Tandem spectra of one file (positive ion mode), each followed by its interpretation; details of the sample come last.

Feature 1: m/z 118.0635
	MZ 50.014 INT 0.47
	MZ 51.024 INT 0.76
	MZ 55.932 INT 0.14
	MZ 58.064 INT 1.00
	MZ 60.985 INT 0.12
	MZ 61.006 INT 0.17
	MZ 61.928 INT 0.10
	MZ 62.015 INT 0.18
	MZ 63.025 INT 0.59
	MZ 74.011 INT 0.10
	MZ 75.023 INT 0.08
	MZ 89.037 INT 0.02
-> Ion formula C8H8N+; adduct and structure open. Retention time: 91 s.

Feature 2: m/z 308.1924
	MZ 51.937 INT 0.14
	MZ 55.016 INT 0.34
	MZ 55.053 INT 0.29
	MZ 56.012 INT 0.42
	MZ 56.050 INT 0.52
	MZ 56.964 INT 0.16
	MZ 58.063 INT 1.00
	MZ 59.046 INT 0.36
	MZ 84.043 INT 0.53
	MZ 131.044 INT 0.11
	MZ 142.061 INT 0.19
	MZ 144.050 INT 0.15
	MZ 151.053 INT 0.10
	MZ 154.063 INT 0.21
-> Low-mass fragments fit 56.050 C3H6N+, 56.012 C2H2NO+, 55.053 C4H7+, 55.016 C3H3O+. Retention time: 91 s.

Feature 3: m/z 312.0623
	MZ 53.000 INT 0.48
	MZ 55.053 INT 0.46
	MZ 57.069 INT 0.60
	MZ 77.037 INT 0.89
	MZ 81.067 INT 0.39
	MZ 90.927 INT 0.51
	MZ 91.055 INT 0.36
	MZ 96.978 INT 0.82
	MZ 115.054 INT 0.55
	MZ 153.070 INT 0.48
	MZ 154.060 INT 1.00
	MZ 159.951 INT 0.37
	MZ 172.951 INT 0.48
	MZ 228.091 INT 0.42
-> Tentative composition C18H11NNaO3+. Another ion of the same compound would help confirm this. Retention time: 113 s.

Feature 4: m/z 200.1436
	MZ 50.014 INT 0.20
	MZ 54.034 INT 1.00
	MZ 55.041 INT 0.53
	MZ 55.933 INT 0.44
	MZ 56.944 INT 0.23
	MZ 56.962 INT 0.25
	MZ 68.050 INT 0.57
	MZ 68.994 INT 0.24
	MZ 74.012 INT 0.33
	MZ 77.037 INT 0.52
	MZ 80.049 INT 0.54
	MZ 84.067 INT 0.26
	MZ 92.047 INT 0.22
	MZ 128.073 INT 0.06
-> Tentative formulas, best first: C14H18N+, score 0.91. The first would be C14H17N as [M+H]+. Under C14H18N+: main product ions: 80.049 C5H6N+, 77.037 C6H5+, 68.050 C4H6N+, 54.034 C3H4N+. Retention time: 40 s.

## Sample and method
Organism: Antarctic bacteria
Acquired on: Agilent QTOF
Medium: ES
Treatment: lipopolysaccharide (LPS)
Title: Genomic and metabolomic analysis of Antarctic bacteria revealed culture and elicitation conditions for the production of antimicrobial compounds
Tags: Metabolome, Antarctic, Bacteria
Repository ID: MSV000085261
